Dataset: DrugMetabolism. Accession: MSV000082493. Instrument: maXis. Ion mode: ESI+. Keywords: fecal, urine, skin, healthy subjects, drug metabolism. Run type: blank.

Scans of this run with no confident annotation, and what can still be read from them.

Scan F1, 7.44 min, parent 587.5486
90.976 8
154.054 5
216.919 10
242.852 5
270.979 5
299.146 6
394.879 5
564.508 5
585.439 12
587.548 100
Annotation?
The ion is C36H72N2NaO2+. This ion alone may not settle the call.

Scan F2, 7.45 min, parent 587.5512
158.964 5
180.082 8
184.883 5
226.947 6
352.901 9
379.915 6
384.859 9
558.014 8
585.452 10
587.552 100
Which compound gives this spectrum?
The ion is C36H72N2NaO2+. This ion alone may not settle the call.

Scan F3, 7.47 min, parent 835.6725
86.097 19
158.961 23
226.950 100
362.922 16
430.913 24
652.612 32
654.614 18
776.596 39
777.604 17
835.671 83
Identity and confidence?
Ion formula probably C47H93N2NaO6P+. This scan alone may not settle the call.

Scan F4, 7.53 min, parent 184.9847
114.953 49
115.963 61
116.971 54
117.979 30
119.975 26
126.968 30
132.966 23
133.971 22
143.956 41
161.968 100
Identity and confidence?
Reads as inorganic or metal-containing ion. This scan alone may not settle the call.

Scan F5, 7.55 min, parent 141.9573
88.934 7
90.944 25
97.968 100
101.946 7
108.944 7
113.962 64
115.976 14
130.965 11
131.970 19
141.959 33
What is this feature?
Reads as inorganic or metal-containing ion.

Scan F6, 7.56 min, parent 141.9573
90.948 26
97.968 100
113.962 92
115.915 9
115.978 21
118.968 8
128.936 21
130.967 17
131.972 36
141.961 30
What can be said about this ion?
Reads as inorganic or metal-containing ion.

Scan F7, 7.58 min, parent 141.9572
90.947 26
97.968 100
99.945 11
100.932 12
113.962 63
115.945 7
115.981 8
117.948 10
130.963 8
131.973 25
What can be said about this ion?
Reads as inorganic or metal-containing ion.
